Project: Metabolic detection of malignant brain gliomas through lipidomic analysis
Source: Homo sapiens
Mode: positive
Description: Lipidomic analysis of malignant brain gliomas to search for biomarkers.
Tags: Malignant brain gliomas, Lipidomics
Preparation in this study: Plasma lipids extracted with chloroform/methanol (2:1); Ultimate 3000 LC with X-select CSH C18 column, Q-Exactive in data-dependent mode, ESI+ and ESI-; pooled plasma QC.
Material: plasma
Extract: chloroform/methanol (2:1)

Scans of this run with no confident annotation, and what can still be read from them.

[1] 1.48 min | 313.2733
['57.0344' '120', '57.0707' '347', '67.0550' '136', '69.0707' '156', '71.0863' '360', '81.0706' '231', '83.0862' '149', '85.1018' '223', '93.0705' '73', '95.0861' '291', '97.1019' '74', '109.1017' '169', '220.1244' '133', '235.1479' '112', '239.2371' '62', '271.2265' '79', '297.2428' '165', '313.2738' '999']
Probably MG 16:0, C19H38O4, as [M+H-H2O]+.
Peak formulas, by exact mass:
- 57.0344 C3H5O+
- 57.0707 C4H9+
- 67.0550 C5H7+
- 69.0707 C5H9+
- 71.0863 C5H11+
- 81.0706 C6H9+
- 83.0862 C6H11+
- 85.1018 C6H13+
- 93.0705 C7H9+
- 95.0861 C7H11+
- 97.1019 C7H13+
- 109.1017 C8H13+
- 239.2371 C16H31O+ (C3H6O2 lost)
- 271.2265 C16H31O3+ (C3H6 lost)
- 297.2428 C18H33O3+ (CH4 lost)
- 313.2738 C19H37O3+ precursor

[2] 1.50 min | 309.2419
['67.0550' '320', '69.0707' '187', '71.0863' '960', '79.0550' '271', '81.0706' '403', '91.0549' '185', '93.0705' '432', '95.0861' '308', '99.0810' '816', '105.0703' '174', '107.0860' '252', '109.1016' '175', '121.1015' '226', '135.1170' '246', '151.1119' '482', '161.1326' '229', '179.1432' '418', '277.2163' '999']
Probably FA 18:3;O methyl ester, C19H32O3, as [M+H]+.
Peak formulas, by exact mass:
- 67.0550 C5H7+
- 69.0707 C5H9+
- 71.0863 C5H11+
- 79.0550 C6H7+
- 81.0706 C6H9+
- 91.0549 C7H7+
- 93.0705 C7H9+
- 95.0861 C7H11+
- 99.0810 C6H11O+
- 105.0703 C8H9+
- 107.0860 C8H11+
- 109.1016 C8H13+
- 121.1015 C9H13+ (C10H20O3 lost)
- 135.1170 C10H15+ (C9H18O3 lost)
- 151.1119 C10H15O+ (C9H18O2 lost)
- 161.1326 C12H17+ (C7H16O3 lost)
- 179.1432 C12H19O+ (C7H14O2 lost)
- 277.2163 C18H29O2+ (CH4O lost)

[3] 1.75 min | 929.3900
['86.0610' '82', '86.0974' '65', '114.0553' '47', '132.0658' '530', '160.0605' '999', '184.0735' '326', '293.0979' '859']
Small ions: 132.0658 C5H10NO3+, 86.0974 C5H12N+, 86.0610 C4H8NO+.

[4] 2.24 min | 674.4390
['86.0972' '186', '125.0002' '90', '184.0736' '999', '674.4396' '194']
Tentative composition C35H65NO9P+. Likely class: Glycerophospholipids.
Peak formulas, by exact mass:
- 86.0972 C5H12N+
- 125.0002 C2H6O4P+
- 674.4396 C35H65NO9P+ precursor

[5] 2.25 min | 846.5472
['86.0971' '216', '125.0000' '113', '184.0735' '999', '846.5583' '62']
Tentatively the lipid PC 36:4;O4 (C44H80NO12P, [M+H]+).
Peak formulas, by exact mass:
- 86.0971 C5H12N+
- 125.0000 C2H6O4P+
- 846.5583 C44H81NO12P+ precursor

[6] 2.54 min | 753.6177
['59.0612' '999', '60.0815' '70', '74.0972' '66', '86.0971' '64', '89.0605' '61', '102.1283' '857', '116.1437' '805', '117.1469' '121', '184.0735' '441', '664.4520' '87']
Small ions: 116.1437 C7H18N+, 102.1283 C6H16N+, 89.0605 C4H9O2+, 86.0971 C5H12N+, 74.0972 C4H12N+, 60.0815 C3H10N+, 59.0612 C2H7N2+.

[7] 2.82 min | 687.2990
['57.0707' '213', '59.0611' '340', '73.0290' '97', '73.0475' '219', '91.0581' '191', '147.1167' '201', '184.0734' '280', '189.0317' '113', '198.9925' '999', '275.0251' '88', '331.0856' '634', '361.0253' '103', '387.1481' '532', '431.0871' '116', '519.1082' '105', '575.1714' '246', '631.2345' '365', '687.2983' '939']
Small ions: 73.0290 C3H5O2+, 59.0611 C2H7N2+, 57.0707 C4H9+.

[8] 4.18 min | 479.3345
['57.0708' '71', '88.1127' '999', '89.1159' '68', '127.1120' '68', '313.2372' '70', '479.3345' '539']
Ion formula C26H48NaO6+; adduct and structure open. Another ion of the same compound would help confirm this. Much of the strong signal is not assigned to this ion.

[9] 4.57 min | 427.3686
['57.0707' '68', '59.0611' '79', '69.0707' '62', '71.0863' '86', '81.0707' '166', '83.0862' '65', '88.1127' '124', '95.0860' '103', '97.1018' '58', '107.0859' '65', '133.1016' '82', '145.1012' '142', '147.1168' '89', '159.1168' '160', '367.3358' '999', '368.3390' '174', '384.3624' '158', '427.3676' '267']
Formula candidates: C28H47N2O+ 0.44. Precursor loses HNCO to 384.3624. Small ions: 133.1016 C10H13+, 107.0859 C8H11+, 97.1018 C7H13+, 95.0860 C7H11+, 88.1127 C5H14N+, 83.0862 C6H11+, 81.0707 C6H9+, 71.0863 C5H11+, 69.0707 C5H9+, 59.0611 C2H7N2+, 57.0707 C4H9+.

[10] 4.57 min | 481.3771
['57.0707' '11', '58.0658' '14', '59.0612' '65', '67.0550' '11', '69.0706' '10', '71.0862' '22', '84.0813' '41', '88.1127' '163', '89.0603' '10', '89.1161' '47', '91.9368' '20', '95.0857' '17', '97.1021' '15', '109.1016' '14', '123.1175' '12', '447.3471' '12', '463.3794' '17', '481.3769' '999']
Small ions: 123.1175 C9H15+, 109.1016 C8H13+, 97.1021 C7H13+, 95.0857 C7H11+, 89.0603 C4H9O2+, 88.1127 C5H14N+, 84.0813 C5H10N+, 71.0862 C5H11+, 69.0706 C5H9+, 67.0550 C5H7+, 59.0612 C2H7N2+, 58.0658 C3H8N+, 57.0707 C4H9+. Commonly read as 84.0813 (lysine or pipecolate immonium), though other structures fit.

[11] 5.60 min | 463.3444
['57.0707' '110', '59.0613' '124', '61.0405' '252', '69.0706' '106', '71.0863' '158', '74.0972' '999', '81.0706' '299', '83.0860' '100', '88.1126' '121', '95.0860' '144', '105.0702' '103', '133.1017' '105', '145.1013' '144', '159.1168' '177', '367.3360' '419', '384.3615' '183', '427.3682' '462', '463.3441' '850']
Precursor loses HCl to 427.3682. Small ions: 145.1013 C11H13+, 133.1017 C10H13+, 105.0702 C8H9+, 95.0860 C7H11+, 88.1126 C5H14N+, 83.0860 C6H11+, 81.0706 C6H9+, 74.0972 C4H12N+, 71.0863 C5H11+, 69.0706 C5H9+, 59.0613 C2H7N2+, 57.0707 C4H9+.

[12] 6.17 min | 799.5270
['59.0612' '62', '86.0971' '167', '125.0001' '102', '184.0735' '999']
Small ions: 86.0971 C5H12N+, 59.0612 C2H7N2+.

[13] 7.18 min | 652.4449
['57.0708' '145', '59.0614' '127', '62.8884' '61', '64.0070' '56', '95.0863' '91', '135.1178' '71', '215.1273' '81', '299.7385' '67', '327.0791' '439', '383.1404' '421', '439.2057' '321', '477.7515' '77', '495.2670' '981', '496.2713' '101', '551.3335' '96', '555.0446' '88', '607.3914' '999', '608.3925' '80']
Precursor loses C2H7N to 607.3914. Small ions: 135.1178 C10H15+, 95.0863 C7H11+, 59.0614 C2H7N2+, 57.0708 C4H9+.

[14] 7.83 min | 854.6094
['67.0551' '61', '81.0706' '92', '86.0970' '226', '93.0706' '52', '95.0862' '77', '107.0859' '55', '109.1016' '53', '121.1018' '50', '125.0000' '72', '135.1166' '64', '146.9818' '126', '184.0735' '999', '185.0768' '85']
Small ions: 109.1016 C8H13+, 107.0859 C8H11+, 95.0862 C7H11+, 93.0706 C7H9+, 86.0970 C5H12N+, 81.0706 C6H9+, 67.0551 C5H7+.

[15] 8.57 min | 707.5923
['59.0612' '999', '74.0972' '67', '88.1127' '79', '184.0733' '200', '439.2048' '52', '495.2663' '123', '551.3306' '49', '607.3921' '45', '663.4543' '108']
Tentative composition C42H79N2O6+. Another ion of the same compound would help confirm this.
Peak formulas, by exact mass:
- 59.0612 C2H7N2+
- 74.0972 C4H12N+
- 88.1127 C5H14N+

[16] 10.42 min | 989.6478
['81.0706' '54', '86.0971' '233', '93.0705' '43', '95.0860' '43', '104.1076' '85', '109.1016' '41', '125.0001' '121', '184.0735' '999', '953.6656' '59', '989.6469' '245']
Small ions: 104.1076 C5H14NO+, 86.0971 C5H12N+, 81.0706 C6H9+.

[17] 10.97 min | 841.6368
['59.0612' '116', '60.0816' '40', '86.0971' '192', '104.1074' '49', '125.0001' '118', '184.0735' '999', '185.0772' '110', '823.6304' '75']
Tentative composition C45H91N2NaO8P+. Another ion of the same compound would help confirm this.
Peak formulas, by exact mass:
- 59.0612 C2H7N2+
- 60.0816 C3H10N+
- 86.0971 C5H12N+
- 104.1074 C5H14NO+
- 823.6304 C45H89N2NaO7P+ (H2O lost)

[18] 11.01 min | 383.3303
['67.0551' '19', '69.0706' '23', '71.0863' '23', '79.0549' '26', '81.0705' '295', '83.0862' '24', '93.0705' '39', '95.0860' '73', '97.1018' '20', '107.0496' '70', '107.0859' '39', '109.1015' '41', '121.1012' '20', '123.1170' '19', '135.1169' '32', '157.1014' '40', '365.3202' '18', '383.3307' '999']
Tentatively 3,5-cholestadien-7-one, CC(C)CCCC(C)C1CCC2C3C(=O)C=C4C=CCCC4(C)C3CCC12C or a related isomer (C27H42O, [M+H]+). Likely class: Steroids and steroid derivatives.
Peak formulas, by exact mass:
- 67.0551 C5H7+
- 69.0706 C5H9+
- 71.0863 C5H11+
- 79.0549 C6H7+
- 81.0705 C6H9+
- 83.0862 C6H11+
- 93.0705 C7H9+
- 95.0860 C7H11+
- 97.1018 C7H13+
- 107.0496 C7H7O+
- 107.0859 C8H11+
- 109.1015 C8H13+
- 121.1012 C9H13+
- 123.1170 C9H15+
- 135.1169 C10H15+
- 157.1014 C12H13+
- 365.3202 C27H41+ (H2O lost)
- 383.3307 C27H43O+ precursor
Candidates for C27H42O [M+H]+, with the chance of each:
- 3,5-cholestadien-7-one, CC(C)CCCC(C)C1CCC2C3C(=O)C=C4C=CCCC4(C)C3CCC12C 0.23
- CC(C)CCCC(C)C1CCC2C3=CC=C4CC(=O)CCC4(C)C3CCC21C 0.20
- CC(C)CCCC(C)C1CCC2C3=CC(=O)C4CC=CCC4(C)C3CCC21C 0.06
- none of these 0.51

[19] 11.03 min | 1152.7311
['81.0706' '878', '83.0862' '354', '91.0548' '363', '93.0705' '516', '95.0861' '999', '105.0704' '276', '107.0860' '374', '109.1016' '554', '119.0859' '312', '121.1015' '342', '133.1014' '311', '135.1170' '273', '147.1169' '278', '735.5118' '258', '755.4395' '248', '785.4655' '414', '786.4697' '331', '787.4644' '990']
Small ions: 147.1169 C11H15+, 135.1170 C10H15+, 133.1014 C10H13+, 121.1015 C9H13+, 119.0859 C9H11+, 109.1016 C8H13+, 107.0860 C8H11+, 105.0704 C8H9+, 95.0861 C7H11+, 93.0705 C7H9+, 91.0548 C7H7+, 83.0862 C6H11+, 81.0706 C6H9+. Commonly read as 91.0548 (benzyl or tropylium), though other structures fit.

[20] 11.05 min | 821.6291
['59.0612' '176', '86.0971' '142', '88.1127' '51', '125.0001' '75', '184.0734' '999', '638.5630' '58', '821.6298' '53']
Small ions: 88.1127 C5H14N+, 86.0971 C5H12N+, 59.0612 C2H7N2+.

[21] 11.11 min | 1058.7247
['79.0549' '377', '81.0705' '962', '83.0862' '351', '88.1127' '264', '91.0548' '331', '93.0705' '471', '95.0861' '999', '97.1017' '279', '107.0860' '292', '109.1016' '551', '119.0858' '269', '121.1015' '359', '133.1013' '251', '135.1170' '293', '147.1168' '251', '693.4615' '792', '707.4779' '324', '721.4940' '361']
Small ions: 135.1170 C10H15+, 133.1013 C10H13+, 121.1015 C9H13+, 119.0858 C9H11+, 109.1016 C8H13+, 107.0860 C8H11+, 97.1017 C7H13+, 95.0861 C7H11+, 93.0705 C7H9+, 91.0548 C7H7+, 88.1127 C5H14N+, 83.0862 C6H11+, 81.0705 C6H9+, 79.0549 C6H7+. Commonly read as 91.0548 (benzyl or tropylium), though other structures fit.

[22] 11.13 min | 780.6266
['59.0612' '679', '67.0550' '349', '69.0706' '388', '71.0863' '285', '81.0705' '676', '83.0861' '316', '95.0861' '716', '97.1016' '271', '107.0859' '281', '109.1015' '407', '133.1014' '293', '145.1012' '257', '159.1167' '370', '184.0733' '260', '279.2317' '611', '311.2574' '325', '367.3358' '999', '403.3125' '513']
Small ions: 145.1012 C11H13+, 133.1014 C10H13+, 109.1015 C8H13+, 107.0859 C8H11+, 97.1016 C7H13+, 95.0861 C7H11+, 83.0861 C6H11+, 81.0705 C6H9+, 71.0863 C5H11+, 69.0706 C5H9+, 67.0550 C5H7+, 59.0612 C2H7N2+.

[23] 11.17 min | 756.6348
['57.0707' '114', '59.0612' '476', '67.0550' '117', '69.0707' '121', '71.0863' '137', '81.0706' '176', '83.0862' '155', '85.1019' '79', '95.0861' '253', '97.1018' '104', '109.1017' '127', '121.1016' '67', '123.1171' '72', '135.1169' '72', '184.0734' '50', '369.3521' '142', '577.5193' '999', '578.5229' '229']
Likely formula C44H82O8 ([M+NH4]+, ion C44H86NO8+).
Peak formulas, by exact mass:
- 57.0707 C4H9+
- 67.0550 C5H7+
- 69.0707 C5H9+
- 71.0863 C5H11+
- 81.0706 C6H9+
- 83.0862 C6H11+
- 85.1019 C6H13+
- 95.0861 C7H11+
- 97.1018 C7H13+
- 109.1017 C8H13+
- 121.1016 C9H13+
- 123.1171 C9H15+
- 135.1169 C10H15+
- 369.3521 C27H45+
- 577.5193 C37H69O4+ (C7H17NO4 lost)

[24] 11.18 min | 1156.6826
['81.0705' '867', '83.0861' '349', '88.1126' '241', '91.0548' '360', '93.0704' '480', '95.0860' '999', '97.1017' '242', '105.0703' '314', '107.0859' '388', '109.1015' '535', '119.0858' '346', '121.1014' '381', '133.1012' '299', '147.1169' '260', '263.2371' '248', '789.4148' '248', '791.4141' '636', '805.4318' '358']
Small ions: 147.1169 C11H15+, 133.1012 C10H13+, 121.1014 C9H13+, 119.0858 C9H11+, 109.1015 C8H13+, 107.0859 C8H11+, 105.0703 C8H9+, 97.1017 C7H13+, 95.0860 C7H11+, 93.0704 C7H9+, 91.0548 C7H7+, 88.1126 C5H14N+, 83.0861 C6H11+, 81.0705 C6H9+. Commonly read as 91.0548 (benzyl or tropylium), though other structures fit.

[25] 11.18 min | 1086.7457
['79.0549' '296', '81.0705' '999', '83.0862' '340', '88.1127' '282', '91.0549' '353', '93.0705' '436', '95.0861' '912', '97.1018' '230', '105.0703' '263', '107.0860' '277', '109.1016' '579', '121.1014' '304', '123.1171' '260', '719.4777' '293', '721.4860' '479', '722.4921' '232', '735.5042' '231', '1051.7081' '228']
Precursor loses H2O + NH3 to 1051.7081. Small ions: 123.1171 C9H15+, 121.1014 C9H13+, 109.1016 C8H13+, 107.0860 C8H11+, 105.0703 C8H9+, 97.1018 C7H13+, 95.0861 C7H11+, 93.0705 C7H9+, 91.0549 C7H7+, 88.1127 C5H14N+, 83.0862 C6H11+, 81.0705 C6H9+, 79.0549 C6H7+. Commonly read as 91.0549 (benzyl or tropylium), though other structures fit.
